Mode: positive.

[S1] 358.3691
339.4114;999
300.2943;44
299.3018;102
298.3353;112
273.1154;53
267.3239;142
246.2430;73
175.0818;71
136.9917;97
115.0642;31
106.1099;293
Tentative composition C22H48NO2+. Some main peaks are unassigned, so the spectrum may be mixed. Retention 1824 s.

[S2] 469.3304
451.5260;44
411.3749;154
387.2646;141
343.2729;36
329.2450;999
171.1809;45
Tentative composition C28H46NaO4+. This scan alone may not settle the call. Retention 1824 s.

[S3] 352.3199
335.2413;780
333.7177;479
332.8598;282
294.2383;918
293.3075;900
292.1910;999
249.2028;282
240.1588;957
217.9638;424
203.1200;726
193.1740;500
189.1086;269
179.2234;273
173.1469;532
Tentative composition C20H43NNaO2+. Another ion of the same compound would help confirm this. Some main peaks are unassigned, so the spectrum may be mixed. Retention 1825 s.

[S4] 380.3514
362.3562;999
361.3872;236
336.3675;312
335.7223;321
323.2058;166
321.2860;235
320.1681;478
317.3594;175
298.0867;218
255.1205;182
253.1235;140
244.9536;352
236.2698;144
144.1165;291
Tentative composition C22H47NNaO2+. Another ion of the same compound would help confirm this. Some main peaks are unassigned, so the spectrum may be mixed. Retention 1827 s.

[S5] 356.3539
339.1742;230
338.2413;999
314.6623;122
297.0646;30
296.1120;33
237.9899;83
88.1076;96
Tentative composition C22H46NO2+. Some main peaks are unassigned, so the spectrum may be mixed. Retention 1831 s.

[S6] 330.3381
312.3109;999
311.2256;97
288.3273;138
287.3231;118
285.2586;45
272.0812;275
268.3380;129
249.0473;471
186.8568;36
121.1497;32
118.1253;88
Tentative composition C20H44NO2+. Some main peaks are unassigned, so the spectrum may be mixed. Retention 1831 s.

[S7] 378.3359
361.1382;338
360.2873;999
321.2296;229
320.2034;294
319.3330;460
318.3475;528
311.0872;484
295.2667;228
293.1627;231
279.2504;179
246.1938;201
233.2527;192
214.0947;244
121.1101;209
Ion formula C22H45NNaO2+; adduct and structure open. Another ion of the same compound would help confirm this. Some main peaks are unassigned, so the spectrum may be mixed. Retention 1832 s.

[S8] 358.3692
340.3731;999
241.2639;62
Tentative composition C22H48NO2+. Some main peaks are unassigned, so the spectrum may be mixed. Retention 1833 s.

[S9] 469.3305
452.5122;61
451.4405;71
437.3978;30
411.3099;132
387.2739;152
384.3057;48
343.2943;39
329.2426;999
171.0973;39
Tentative composition C28H46NaO4+. This scan alone may not settle the call. Retention 1834 s.

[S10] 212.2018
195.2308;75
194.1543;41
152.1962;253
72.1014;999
Tentative composition C13H26NO+. This scan alone may not settle the call. Some main peaks are unassigned, so the spectrum may be mixed. Retention 1836 s.

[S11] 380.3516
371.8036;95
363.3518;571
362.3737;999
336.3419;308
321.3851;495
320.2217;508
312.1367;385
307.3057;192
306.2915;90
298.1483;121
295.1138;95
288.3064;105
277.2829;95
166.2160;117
Tentative composition C22H47NNaO2+. Another ion of the same compound would help confirm this. Some main peaks are unassigned, so the spectrum may be mixed. Retention 1836 s.

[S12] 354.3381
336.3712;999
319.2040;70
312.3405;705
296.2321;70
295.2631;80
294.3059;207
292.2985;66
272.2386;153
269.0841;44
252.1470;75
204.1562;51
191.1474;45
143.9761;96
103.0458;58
Tentative composition C22H44NO2+. Some main peaks are unassigned, so the spectrum may be mixed. Retention 1837 s.

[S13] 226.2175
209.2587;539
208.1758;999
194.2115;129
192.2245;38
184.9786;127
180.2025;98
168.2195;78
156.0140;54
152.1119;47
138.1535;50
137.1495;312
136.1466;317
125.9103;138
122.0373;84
Tentative composition C14H28NO+. This scan alone may not settle the call. Some main peaks are unassigned, so the spectrum may be mixed. Retention 1838 s.

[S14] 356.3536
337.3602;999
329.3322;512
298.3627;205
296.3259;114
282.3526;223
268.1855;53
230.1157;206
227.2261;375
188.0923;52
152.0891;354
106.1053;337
Ion formula C22H46NO2+; adduct and structure open. Some main peaks are unassigned, so the spectrum may be mixed. Retention 1841 s.

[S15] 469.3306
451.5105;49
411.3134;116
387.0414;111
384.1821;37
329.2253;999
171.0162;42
Tentative composition C28H46NaO4+. This scan alone may not settle the call. Retention 1843 s.

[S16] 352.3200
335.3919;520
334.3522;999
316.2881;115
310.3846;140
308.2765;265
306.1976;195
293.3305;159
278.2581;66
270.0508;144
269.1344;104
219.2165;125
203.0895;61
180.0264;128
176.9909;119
Tentative composition C20H43NNaO2+. Another ion of the same compound would help confirm this. Some main peaks are unassigned, so the spectrum may be mixed. Retention 1844 s.

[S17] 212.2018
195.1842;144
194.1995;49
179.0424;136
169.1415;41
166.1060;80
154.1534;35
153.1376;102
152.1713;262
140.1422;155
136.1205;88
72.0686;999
Tentative composition C13H26NO+. Some main peaks are unassigned, so the spectrum may be mixed. Retention 1845 s.

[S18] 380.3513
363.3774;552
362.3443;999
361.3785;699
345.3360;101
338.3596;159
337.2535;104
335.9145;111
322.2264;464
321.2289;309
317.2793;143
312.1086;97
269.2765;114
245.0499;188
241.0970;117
Tentative composition C22H47NNaO2+. Another ion of the same compound would help confirm this. Some main peaks are unassigned, so the spectrum may be mixed. Retention 1846 s.

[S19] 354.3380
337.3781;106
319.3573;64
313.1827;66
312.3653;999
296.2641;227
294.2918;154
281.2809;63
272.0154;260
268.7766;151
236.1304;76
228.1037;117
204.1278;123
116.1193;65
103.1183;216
Tentative composition C22H44NO2+. Some main peaks are unassigned, so the spectrum may be mixed. Retention 1847 s.

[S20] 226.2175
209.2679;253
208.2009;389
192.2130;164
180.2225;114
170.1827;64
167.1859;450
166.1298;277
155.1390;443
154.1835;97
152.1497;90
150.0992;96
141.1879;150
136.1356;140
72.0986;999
Tentative composition C14H28NO+. This scan alone may not settle the call. Some main peaks are unassigned, so the spectrum may be mixed. Retention 1848 s.

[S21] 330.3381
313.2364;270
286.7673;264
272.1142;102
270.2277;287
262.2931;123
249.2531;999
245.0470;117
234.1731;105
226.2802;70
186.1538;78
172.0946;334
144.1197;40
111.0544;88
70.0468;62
Tentative composition C20H44NO2+. Some main peaks are unassigned, so the spectrum may be mixed. Retention 1851 s.

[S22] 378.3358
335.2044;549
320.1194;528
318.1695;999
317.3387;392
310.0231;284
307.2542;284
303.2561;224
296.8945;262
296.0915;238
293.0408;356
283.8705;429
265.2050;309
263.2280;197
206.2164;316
Ion formula C22H45NNaO2+; adduct and structure open. Another ion of the same compound would help confirm this. Some main peaks are unassigned, so the spectrum may be mixed. Retention 1851 s.

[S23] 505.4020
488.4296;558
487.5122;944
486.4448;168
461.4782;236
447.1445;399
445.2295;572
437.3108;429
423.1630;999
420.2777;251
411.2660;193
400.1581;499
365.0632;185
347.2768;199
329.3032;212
Tentative composition C30H53N2O4+. This scan alone may not settle the call. Some main peaks are unassigned, so the spectrum may be mixed. Retention 1851 s.

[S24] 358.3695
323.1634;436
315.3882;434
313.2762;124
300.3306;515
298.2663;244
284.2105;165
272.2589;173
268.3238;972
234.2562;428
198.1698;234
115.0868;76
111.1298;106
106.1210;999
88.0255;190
Ion formula C22H48NO2+; adduct and structure open. Retention 1852 s.

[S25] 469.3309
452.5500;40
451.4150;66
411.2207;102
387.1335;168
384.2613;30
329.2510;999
Tentative composition C28H46NaO4+. This scan alone may not settle the call. Some main peaks are unassigned, so the spectrum may be mixed. Retention 1853 s.

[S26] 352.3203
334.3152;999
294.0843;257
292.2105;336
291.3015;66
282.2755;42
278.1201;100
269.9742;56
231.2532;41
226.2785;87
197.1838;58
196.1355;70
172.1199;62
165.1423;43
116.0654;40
Tentative composition C20H43NNaO2+. Another ion of the same compound would help confirm this. Some main peaks are unassigned, so the spectrum may be mixed. Retention 1853 s.

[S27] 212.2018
194.1790;35
154.9492;48
153.1512;62
152.1656;280
140.9950;40
136.1175;65
72.0809;999 C4H10N+
Tentative composition C13H26NO+. Estimated probability 0.88. Retention 1855 s.

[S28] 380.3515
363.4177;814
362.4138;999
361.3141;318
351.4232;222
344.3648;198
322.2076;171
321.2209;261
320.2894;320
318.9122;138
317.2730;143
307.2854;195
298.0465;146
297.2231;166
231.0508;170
Tentative composition C22H47NNaO2+. Another ion of the same compound would help confirm this. Some main peaks are unassigned, so the spectrum may be mixed. Retention 1855 s.

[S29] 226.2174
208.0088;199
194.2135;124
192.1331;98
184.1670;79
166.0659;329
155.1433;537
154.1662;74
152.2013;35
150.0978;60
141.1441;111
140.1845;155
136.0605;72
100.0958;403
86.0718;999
Tentative composition C14H28NO+. This scan alone may not settle the call. Retention 1857 s.

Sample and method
Organism or sample type: Homo sapiens
Instrument: LTQ Orbitrap Velos
Study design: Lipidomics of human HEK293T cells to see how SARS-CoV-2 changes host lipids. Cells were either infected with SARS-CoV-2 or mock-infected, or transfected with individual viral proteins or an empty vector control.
Material: cells
Strain: HEK293T
Treatment: viral protein NSP7 plasmid
Time: 48 h
Study: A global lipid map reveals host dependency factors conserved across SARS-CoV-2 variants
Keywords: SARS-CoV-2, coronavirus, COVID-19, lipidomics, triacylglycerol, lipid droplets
